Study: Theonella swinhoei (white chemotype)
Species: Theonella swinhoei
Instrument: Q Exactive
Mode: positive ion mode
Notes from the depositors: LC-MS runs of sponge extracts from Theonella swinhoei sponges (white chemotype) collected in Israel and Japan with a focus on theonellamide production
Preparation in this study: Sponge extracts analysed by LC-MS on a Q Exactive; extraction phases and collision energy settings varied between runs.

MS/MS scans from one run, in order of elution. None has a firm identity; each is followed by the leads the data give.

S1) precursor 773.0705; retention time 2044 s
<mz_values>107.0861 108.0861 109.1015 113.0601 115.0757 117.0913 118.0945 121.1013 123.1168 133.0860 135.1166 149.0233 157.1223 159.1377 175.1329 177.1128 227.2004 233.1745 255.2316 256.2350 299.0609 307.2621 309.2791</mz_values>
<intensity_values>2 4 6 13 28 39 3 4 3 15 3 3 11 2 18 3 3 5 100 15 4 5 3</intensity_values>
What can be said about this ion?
Small ions: 117.0913 C6H13O2+, 115.0757 C6H11O2+, 113.0601 C6H9O2+.

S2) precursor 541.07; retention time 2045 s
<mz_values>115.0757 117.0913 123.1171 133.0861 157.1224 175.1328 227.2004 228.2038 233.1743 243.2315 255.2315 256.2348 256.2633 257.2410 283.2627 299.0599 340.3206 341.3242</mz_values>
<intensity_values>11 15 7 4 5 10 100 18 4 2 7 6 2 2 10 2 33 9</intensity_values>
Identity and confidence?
Small ions: 123.1171 C9H15+, 117.0913 C6H13O2+, 115.0757 C6H11O2+.

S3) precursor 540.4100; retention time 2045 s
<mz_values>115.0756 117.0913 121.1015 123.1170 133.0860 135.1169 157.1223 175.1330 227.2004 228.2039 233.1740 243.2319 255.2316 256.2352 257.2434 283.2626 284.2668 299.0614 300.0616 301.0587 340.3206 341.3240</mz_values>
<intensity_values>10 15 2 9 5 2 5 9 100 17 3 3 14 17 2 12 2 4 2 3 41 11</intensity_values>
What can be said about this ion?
Small ions: 123.1170 C9H15+, 117.0913 C6H13O2+, 115.0756 C6H11O2+.

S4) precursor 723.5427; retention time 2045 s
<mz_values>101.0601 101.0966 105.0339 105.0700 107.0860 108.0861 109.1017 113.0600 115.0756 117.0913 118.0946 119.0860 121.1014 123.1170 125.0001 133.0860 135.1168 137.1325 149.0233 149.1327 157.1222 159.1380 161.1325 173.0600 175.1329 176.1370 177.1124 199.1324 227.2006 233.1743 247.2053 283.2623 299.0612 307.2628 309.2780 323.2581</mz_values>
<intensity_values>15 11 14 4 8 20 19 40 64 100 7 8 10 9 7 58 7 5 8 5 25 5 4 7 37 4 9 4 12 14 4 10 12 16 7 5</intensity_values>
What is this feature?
Small ions: 117.0913 C6H13O2+, 115.0756 C6H11O2+, 113.0600 C6H9O2+.

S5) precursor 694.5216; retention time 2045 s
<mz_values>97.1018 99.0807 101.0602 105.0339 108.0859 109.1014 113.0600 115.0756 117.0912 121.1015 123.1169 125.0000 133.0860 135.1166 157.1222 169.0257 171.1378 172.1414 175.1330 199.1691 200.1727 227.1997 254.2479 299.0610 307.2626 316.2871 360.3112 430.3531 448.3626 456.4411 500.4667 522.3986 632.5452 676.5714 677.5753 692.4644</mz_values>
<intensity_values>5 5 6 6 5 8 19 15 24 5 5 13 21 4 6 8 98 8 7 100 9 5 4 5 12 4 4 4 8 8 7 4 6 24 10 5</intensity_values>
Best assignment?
Small ions: 117.0912 C6H13O2+, 115.0756 C6H11O2+, 113.0600 C6H9O2+.

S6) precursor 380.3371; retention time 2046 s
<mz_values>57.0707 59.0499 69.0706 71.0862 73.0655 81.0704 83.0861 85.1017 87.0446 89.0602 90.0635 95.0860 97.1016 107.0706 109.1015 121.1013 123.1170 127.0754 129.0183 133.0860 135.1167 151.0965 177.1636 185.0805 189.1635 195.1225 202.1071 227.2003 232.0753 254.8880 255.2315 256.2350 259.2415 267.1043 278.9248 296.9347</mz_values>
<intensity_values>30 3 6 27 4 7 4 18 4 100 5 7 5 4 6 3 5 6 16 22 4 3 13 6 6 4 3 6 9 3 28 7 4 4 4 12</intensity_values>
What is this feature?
Small ions: 89.0602 C4H9O2+, 71.0862 C5H11+, 57.0707 C4H9+. Possible markers: 89.0602 (polyethylene glycol unit).

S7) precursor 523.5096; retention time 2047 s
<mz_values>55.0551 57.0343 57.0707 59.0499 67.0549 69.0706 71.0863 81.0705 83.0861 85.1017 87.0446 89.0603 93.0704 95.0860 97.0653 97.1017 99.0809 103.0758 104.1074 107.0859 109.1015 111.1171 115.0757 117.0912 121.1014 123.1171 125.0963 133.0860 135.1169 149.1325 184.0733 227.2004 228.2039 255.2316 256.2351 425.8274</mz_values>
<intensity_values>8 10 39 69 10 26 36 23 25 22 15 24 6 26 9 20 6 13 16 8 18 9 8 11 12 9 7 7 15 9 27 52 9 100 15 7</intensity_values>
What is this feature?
Small ions: 71.0863 C5H11+, 59.0499 C3H7O+, 57.0707 C4H9+.

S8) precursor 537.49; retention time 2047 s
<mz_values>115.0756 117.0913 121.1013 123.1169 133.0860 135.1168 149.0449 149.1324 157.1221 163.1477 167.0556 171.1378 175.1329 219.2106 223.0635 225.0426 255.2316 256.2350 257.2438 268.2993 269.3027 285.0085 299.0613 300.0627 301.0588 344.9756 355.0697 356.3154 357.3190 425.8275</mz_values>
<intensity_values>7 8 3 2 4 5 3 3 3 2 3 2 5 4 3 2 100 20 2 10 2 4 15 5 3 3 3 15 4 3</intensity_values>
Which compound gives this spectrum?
Small ions: 117.0913 C6H13O2+, 115.0756 C6H11O2+.

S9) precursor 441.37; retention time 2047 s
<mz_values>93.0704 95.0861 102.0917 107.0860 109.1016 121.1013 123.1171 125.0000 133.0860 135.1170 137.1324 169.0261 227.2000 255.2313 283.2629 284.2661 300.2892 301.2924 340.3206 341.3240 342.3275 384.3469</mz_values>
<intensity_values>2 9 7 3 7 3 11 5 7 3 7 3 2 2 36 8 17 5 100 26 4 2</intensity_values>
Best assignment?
Small ions: 137.1324 C10H17+, 123.1171 C9H15+, 95.0861 C7H11+.

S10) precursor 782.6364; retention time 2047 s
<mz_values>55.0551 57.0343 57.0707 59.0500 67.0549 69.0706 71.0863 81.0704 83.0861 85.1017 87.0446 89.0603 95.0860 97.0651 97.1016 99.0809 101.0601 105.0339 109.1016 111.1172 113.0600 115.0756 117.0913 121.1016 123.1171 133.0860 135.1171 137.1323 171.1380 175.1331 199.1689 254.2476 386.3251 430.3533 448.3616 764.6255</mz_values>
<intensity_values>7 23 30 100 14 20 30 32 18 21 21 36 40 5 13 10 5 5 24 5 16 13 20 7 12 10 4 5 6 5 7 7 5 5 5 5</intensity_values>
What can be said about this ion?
Small ions: 95.0860 C7H11+, 89.0603 C4H9O2+, 59.0500 C3H7O+. Possible markers: 89.0603 (polyethylene glycol unit).

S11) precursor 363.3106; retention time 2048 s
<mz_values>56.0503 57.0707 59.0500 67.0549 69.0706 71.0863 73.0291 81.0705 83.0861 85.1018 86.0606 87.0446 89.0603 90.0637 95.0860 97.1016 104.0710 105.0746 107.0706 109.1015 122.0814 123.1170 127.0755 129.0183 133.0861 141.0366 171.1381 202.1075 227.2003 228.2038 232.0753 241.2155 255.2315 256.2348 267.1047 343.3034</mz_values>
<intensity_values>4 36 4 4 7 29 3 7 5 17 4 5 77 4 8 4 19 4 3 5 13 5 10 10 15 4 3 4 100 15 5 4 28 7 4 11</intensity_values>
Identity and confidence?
Small ions: 89.0603 C4H9O2+, 71.0863 C5H11+, 57.0707 C4H9+. Possible markers: 89.0603 (polyethylene glycol unit).

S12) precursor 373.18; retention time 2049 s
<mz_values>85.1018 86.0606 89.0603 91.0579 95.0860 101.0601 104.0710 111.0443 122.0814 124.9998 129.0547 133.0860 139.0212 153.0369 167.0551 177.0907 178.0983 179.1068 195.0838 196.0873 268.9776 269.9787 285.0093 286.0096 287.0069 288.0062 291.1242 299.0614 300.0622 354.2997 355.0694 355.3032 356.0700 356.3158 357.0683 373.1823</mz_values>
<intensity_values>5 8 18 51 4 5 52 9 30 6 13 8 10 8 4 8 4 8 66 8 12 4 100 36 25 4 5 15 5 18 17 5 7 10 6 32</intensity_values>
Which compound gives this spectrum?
Small ions: 122.0814 C4H12NO3+, 104.0710 C4H10NO2+, 89.0603 C4H9O2+. Possible markers: 89.0603 (polyethylene glycol unit).

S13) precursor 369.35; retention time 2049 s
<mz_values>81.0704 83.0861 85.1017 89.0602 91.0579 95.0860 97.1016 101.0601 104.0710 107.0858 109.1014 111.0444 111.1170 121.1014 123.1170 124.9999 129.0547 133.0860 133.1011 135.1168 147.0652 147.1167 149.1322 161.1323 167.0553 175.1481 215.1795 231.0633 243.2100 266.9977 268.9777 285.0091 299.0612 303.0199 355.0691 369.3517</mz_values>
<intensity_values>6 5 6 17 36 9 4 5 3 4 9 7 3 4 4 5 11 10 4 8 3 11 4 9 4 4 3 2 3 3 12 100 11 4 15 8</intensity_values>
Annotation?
Small ions: 109.1014 C8H13+, 95.0860 C7H11+, 89.0602 C4H9O2+. Possible markers: 89.0602 (polyethylene glycol unit).

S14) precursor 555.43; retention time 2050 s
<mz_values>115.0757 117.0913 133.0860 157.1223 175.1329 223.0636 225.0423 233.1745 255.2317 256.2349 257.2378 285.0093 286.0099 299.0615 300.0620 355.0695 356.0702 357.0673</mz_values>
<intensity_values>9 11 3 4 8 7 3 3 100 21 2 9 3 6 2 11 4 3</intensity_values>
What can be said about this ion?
Small ions: 117.0913 C6H13O2+, 115.0757 C6H11O2+.

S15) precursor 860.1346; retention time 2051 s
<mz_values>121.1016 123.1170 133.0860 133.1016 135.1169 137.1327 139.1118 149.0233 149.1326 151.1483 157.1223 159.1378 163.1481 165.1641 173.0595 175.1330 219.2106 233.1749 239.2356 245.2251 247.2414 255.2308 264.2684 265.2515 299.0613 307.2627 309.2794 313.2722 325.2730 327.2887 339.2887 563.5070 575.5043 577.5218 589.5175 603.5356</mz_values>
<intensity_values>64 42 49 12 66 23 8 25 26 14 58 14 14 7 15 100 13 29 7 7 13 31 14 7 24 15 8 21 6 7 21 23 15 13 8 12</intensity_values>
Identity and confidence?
Small ions: 135.1169 C10H15+, 123.1170 C9H15+, 121.1016 C9H13+.

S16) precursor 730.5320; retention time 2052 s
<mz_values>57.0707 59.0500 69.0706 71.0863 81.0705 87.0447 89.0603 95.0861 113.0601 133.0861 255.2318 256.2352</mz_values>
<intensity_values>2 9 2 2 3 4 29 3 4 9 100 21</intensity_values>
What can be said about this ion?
Small ions: 89.0603 C4H9O2+, 59.0500 C3H7O+. Possible markers: 89.0603 (polyethylene glycol unit).
